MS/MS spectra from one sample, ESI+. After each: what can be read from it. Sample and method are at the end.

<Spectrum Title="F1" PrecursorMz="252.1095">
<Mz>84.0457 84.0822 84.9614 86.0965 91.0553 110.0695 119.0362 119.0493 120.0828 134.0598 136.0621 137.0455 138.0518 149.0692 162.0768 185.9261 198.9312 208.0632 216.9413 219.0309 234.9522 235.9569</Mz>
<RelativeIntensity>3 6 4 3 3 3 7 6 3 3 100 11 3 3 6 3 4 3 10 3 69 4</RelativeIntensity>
<assignment>"" "" "" "" "" "" "C5H3N4+" "" "" "" "C5H6N5+" "C5H5N4O+" "" "" "" "" "" "" "" "" "" ""</assignment>
</Spectrum>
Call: [M+H]+ of C10H13N5O3; best candidate, uncertain: Deoxyadenosine, Nc1ncnc2c1ncn2C1CC(O)C(CO)O1. Elutes at 0.6 min.
Chance of each structure for C10H13N5O3 [M+H]+: Deoxyadenosine, Nc1ncnc2c1ncn2C1CC(O)C(CO)O1: 61%; cordycepin, Nc1ncnc2c1ncn2C1OC(CO)CC1O: 5%; 5'-deoxyadenosine, CC1OC(n2cnc3c(N)ncnc32)C(O)C1O: 4%; other: 30%

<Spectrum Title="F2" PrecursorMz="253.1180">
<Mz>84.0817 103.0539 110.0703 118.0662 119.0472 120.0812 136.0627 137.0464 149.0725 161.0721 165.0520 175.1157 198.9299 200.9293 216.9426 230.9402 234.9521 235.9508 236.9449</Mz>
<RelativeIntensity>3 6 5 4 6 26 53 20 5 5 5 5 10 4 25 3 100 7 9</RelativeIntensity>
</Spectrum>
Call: Ion formula C12H17N2O4+; adduct and structure open. This scan alone may not settle the call. Some main peaks are unassigned, so the spectrum may be mixed. Elutes at 0.7 min.

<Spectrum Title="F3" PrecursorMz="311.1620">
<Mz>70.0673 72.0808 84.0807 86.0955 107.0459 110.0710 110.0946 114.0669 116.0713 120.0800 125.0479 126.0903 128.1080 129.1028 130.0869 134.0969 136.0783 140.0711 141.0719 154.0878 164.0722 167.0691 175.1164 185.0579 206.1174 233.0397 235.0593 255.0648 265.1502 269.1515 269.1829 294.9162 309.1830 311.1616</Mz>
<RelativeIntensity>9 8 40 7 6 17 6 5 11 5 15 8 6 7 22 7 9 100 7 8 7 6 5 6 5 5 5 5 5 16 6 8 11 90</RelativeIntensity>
<assignment>"" "C4H10N+" "C5H10N+" "" "C2H7N2O3+" "" "" "" "C5H10NO2+" "" "C6H7NO2+•" "" "C7H14NO+" "C6H13N2O+" "C6H12NO2+" "C9H12N+" "" "C7H10NO2+" "" "C8H12NO2+" "C9H10NO2+" "" "" "" "C12H16NO2+" "" "" "" "" "C13H21N2O4+" "" "" "" "C15H23N2O5+ (precursor)"</assignment>
</Spectrum>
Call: C15H23N2O5+; most likely C15H22N2O5 as [M+H]+. No structure assigned. Class: Carboxylic acids and derivatives. Elutes at 2.7 min.

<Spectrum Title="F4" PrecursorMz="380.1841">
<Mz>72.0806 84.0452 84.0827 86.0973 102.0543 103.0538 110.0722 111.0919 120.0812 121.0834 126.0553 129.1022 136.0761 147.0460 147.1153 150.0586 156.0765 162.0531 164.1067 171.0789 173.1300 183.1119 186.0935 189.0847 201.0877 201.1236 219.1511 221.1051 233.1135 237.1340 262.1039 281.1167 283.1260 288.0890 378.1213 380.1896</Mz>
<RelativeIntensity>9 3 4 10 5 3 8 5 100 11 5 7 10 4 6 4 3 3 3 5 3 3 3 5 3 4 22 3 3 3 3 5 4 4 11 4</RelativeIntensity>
<assignment>"C4H10N+" "" "" "C5H12N+" "C4H8NO2+" "" "C5H8N3+" "C6H11N2+" "C8H10N+" "" "C6H8NO2+" "C6H13N2O+" "C8H10NO+" "" "" "" "" "" "" "" "" "" "" "" "" "" "C13H19N2O+" "" "" "" "" "" "" "" "" ""</assignment>
</Spectrum>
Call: C18H26N3O6+; most likely C18H25N3O6 as [M+H]+. No structure assigned. Elutes at 2.8 min.
Chance of each structure for C18H25N3O6 [M+H]+: Val-Phe-Asp, CC(C)C(N)C(=O)NC(Cc1ccccc1)C(=O)NC(CC(=O)O)C(=O)O: 20%; other: 80%

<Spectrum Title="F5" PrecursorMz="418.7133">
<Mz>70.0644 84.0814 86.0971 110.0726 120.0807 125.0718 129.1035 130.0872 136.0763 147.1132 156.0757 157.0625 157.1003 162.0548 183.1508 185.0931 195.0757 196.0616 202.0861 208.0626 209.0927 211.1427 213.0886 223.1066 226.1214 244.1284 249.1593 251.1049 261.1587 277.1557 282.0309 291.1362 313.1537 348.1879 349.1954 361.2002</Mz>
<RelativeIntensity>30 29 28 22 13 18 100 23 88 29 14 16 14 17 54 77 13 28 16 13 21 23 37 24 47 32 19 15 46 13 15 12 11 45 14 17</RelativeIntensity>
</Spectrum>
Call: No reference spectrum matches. No formula scored well. By mass alone: 147.1132 C6H15N2O2+, 130.0872 C6H12NO2+, 129.1035 C6H13N2O+, 125.0718 C6H9N2O+, 120.0807 C8H10N+, 86.0971 C5H12N+, 84.0814 C5H10N+, 70.0644 C4H8N+. Elutes at 2.8 min.

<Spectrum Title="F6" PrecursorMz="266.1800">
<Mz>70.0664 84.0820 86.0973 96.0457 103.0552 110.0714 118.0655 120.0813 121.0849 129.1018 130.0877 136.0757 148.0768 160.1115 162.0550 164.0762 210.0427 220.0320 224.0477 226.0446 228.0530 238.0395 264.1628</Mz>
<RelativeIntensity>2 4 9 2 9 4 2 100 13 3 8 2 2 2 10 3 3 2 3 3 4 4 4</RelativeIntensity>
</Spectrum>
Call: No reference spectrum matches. No formula scored well. By mass alone: 86.0973 C5H12N+. Elutes at 2.8 min.

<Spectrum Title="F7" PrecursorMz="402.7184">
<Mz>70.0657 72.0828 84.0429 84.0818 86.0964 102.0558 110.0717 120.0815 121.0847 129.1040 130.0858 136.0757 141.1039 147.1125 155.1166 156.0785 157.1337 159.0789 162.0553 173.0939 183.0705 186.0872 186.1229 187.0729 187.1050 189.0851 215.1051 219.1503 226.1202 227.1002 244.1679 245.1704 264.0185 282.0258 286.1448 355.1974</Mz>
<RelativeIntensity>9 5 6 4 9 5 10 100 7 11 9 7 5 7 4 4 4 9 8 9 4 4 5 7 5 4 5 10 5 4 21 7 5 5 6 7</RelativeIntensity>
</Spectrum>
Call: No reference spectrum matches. No formula scored well. By mass alone: 147.1125 C6H15N2O2+, 120.0815 C8H10N+, 86.0964 C5H12N+, 70.0657 C4H8N+. Elutes at 2.8 min.

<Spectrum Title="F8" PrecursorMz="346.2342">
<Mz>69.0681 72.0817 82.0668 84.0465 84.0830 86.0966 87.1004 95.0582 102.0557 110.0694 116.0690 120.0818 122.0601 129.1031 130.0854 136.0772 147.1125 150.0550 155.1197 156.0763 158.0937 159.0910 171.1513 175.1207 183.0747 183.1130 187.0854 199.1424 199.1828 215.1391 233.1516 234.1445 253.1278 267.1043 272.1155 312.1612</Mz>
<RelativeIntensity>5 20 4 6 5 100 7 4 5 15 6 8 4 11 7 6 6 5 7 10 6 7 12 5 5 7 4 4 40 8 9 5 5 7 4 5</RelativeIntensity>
<assignment>"" "C4H10N+" "" "" "" "C5H12N+" "" "" "C4H8NO2+" "" "" "C8H10N+" "C7H8NO+" "C6H13N2O+" "" "" "C6H15N2O2+" "C8H8NO2+" "" "" "C6H12N3O2+" "" "" "" "" "C9H15N2O2+" "" "" "" "C10H19N2O3+" "C10H21N2O4+" "C9H20N3O4+" "" "" "" ""</assignment>
</Spectrum>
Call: Tentative composition C16H32N3O5+. Another ion of the same compound would help confirm this. Elutes at 2.9 min.

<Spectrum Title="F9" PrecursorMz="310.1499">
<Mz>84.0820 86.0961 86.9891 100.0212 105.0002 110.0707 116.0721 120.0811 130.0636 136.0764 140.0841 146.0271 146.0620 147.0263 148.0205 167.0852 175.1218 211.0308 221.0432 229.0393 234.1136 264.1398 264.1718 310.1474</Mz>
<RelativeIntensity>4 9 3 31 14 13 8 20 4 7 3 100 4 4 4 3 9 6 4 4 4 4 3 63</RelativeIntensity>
<assignment>"C5H10N+" "C5H12N+" "" "C4H6NS+" "C3H5O2S+" "" "" "C8H10N+" "" "C8H10NO+" "" "C5H8NO2S+" "" "C9H7S+" "" "" "" "" "" "" "" "" "" "C16H24NO3S+ (precursor)"</assignment>
</Spectrum>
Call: Tentative composition C16H24NO3S+. This scan alone may not settle the call. Elutes at 3.0 min.
Chance of each structure for C16H23NO3S [M+H]+: CCC(C)(C)c1ccc(OCC2NC(C(=O)O)CS2)cc1: 21%; Cc1ccc(C(C)(C)C)c(OCC2NC(C(=O)O)CS2)c1: 4%; other: 75%

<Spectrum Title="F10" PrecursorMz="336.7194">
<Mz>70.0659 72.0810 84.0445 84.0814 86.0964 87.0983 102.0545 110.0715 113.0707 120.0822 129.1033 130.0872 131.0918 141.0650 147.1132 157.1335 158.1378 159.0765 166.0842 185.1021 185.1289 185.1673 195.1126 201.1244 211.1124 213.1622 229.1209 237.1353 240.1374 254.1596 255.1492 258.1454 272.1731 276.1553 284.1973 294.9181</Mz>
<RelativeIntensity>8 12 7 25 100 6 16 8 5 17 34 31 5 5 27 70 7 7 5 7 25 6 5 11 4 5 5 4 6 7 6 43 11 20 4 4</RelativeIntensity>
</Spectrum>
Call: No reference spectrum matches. No formula scored well. By mass alone: 130.0872 C6H12NO2+, 129.1033 C6H13N2O+, 120.0822 C8H10N+, 110.0715 C5H8N3+, 102.0545 C4H8NO2+, 86.0964 C5H12N+, 84.0814 C5H10N+, 84.0445 C4H6NO+, 72.0810 C4H10N+, 70.0659 C4H8N+. Elutes at 3.0 min.

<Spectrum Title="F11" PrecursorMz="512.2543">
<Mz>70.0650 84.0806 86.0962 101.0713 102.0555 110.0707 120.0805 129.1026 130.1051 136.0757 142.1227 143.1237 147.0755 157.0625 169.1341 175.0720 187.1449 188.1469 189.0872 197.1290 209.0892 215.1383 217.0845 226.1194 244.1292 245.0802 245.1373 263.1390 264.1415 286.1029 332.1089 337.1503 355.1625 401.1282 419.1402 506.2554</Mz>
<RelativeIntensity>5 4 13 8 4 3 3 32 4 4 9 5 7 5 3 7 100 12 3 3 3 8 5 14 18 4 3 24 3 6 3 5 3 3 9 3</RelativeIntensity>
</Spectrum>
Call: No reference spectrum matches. No formula scored well. By mass alone: 101.0713 C4H9N2O+, 86.0962 C5H12N+, 70.0650 C4H8N+. Elutes at 3.2 min.

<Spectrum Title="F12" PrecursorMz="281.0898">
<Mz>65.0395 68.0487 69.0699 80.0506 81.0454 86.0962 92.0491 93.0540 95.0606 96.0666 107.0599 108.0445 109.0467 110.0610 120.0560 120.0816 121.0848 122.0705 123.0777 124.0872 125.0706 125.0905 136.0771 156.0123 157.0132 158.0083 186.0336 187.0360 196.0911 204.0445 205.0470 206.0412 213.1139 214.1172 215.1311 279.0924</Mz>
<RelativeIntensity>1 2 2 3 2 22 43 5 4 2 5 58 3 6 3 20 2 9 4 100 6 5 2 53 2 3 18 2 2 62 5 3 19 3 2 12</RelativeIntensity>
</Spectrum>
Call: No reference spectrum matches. No formula scored well. By mass alone: 120.0816 C8H10N+, 110.0610 C6H8NO+, 92.0491 C6H6N+, 86.0962 C5H12N+. Elutes at 3.3 min.

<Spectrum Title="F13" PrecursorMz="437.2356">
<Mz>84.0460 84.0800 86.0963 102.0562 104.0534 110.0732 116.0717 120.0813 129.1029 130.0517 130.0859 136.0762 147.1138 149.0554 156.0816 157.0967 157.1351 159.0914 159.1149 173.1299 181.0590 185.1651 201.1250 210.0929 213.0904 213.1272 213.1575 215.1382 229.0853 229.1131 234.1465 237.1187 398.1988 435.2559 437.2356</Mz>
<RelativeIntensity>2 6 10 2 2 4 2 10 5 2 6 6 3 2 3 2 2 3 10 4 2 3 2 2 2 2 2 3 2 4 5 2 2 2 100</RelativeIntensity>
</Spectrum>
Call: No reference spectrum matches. No formula scored well. By mass alone: 159.0914 C10H11N2+, 156.0816 C11H10N+, 129.1029 C6H13N2O+, 120.0813 C8H10N+, 116.0717 C5H10NO2+, 102.0562 C4H8NO2+, 86.0963 C5H12N+. Elutes at 3.3 min.

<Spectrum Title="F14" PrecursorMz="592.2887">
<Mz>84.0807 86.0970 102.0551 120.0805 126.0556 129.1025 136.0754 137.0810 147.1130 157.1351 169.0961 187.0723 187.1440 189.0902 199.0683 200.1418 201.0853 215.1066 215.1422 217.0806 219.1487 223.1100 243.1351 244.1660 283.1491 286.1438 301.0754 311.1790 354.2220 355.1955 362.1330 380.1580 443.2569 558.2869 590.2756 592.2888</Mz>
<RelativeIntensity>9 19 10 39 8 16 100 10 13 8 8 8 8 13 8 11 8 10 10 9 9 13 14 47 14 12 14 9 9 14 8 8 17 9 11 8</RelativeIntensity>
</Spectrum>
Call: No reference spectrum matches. No formula scored well. By mass alone: 157.1351 C8H17N2O+, 147.1130 C6H15N2O2+, 120.0805 C8H10N+, 102.0551 C4H8NO2+, 86.0970 C5H12N+, 84.0807 C5H10N+. Elutes at 3.3 min.

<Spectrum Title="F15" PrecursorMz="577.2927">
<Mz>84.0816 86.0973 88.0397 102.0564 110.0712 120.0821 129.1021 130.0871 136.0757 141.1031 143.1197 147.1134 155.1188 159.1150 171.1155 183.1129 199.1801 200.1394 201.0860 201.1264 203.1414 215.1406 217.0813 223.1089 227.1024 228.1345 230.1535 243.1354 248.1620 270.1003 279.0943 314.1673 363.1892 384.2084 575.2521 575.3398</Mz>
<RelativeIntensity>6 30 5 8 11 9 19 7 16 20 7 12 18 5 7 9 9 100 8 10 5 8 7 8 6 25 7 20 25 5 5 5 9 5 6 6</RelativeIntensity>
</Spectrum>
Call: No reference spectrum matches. No formula scored well. By mass alone: 155.1188 C8H15N2O+, 147.1134 C6H15N2O2+, 141.1031 C7H13N2O+, 130.0871 C6H12NO2+, 120.0821 C8H10N+, 110.0712 C5H8N3+, 88.0397 C3H6NO2+, 86.0973 C5H12N+, 84.0816 C5H10N+. Elutes at 3.4 min.

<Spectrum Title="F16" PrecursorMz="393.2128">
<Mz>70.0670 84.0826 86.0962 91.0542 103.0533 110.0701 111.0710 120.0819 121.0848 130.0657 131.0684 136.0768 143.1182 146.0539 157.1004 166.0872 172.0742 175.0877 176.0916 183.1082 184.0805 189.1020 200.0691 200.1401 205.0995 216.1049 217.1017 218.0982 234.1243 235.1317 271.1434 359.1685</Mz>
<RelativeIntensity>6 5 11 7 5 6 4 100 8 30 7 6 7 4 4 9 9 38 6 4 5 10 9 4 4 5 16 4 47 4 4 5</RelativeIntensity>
<assignment>"" "" "C5H12N+" "C7H7+" "" "" "" "C8H10N+" "" "C9H8N+" "" "C8H10NO+" "C7H15N2O+" "" "" "C9H12NO2+" "" "C10H11N2O+" "" "" "" "C11H13N2O+" "" "" "" "" "C17H13+" "C16H12N+" "C12H16N3O2+" "" "C16H19N2O2+" ""</assignment>
</Spectrum>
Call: Tentatively Asn-Phe-Leu, CC(C)CC(NC(=O)C(Cc1ccccc1)NC(=O)C(N)CC(N)=O)C(=O)O or a related isomer (C19H28N4O5, [M+H]+). Class: Polypeptides. Elutes at 3.6 min.
Chance of each structure for C19H28N4O5 [M+H]+: Asn-Phe-Leu, CC(C)CC(NC(=O)C(Cc1ccccc1)NC(=O)C(N)CC(N)=O)C(=O)O: 32%; Asn-Phe-Ile, CCC(C)C(NC(=O)C(Cc1ccccc1)NC(=O)C(N)CC(N)=O)C(=O)O: 9%; other: 59%

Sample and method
Species: Mus musculus
Acquired on: maXis
Preparation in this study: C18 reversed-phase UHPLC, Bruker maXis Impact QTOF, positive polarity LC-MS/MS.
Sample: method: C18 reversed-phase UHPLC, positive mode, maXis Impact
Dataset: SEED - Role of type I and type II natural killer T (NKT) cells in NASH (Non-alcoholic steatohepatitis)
Tags: metabolomics, Non-alcoholic steatohepatitis
Repository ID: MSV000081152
